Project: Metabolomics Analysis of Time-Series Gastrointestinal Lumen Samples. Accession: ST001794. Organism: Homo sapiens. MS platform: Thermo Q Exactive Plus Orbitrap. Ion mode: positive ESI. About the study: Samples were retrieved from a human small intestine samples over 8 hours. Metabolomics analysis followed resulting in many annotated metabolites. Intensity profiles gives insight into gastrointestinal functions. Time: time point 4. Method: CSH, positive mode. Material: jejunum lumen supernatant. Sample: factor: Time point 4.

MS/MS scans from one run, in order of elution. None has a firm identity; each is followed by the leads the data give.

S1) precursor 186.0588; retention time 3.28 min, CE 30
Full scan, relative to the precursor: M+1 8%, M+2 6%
186.059, 100 (precursor);
168.048, 2 (C8H10NOS+ (H2O lost));
106.065, 6 (C7H8N+ (CH4O2S lost));
93.057, 1 (C6H7N+•)
ID: Best ion formula, uncertain: C8H12NO2S+. The call may need more than this one scan.

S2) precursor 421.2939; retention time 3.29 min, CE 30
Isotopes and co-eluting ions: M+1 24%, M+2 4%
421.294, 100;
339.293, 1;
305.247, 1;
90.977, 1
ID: Best ion formula, uncertain: C23H42NaO5+. A better scan would help confirm this.

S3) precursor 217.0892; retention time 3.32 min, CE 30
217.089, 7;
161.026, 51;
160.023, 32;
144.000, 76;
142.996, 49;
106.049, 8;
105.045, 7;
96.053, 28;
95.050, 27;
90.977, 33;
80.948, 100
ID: Mass differences fit C4H8 to 161.026. Low-mass fragments fit 95.050 C6H7O+.

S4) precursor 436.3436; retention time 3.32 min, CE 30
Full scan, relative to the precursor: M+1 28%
167.034, 21 (C8H7O4+);
149.024, 100 (C8H5O3+);
71.086, 16 (C5H11+)
ID: Ion C26H46NO4+, likely [M+NH4]+ of C26H42O4; structure open. Likely class: Benzene and substituted derivatives.
Structure candidates for C26H42O4 [M+NH4]+, most likely first: Dinonyl phthalate, CCCCCCCCCOC(=O)c1ccccc1C(=O)OCCCCCCCCC (0.11); Octyl decyl phthalate, CCCCCCCCCCOC(=O)c1ccccc1C(=O)OCCCCCCCC (0.05); 1-O-heptyl 2-O-undecyl benzene-1,2-dicarboxylate, CCCCCCCCCCCOC(=O)c1ccccc1C(=O)OCCCCCCC (0.04); bis(2-ethylheptyl) benzene-1,2-dicarboxylate, CCCCCC(CC)COC(=O)c1ccccc1C(=O)OCC(CC)CCCCC (0.03); not listed (0.77)

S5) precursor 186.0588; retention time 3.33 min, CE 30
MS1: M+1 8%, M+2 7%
186.059, 100 (precursor);
168.048, 2 (C8H10NOS+ (H2O lost));
106.065, 6 (C7H8N+ (CH4O2S lost));
93.058, 1 (C6H7N+•)
ID: Best ion formula, uncertain: C8H12NO2S+. The call may need more than this one scan.

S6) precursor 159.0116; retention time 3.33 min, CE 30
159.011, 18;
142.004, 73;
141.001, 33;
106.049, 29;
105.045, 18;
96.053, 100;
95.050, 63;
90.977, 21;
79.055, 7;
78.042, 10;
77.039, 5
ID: The ion is C6H7O3S+. Some main peaks are unassigned, so the spectrum may be mixed. The spectrum may be mixed.

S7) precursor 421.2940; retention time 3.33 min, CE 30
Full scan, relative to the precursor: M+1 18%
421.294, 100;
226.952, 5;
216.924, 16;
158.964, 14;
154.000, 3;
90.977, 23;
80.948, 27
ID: Best ion formula, uncertain: C23H42NaO5+. A better scan would help confirm this.

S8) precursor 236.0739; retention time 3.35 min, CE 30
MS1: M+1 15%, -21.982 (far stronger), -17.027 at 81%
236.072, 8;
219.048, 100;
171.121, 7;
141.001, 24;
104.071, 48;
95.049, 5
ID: Mass differences fit NH3 to 219.048. Low-mass fragments fit 104.071 C4H10NO2+.
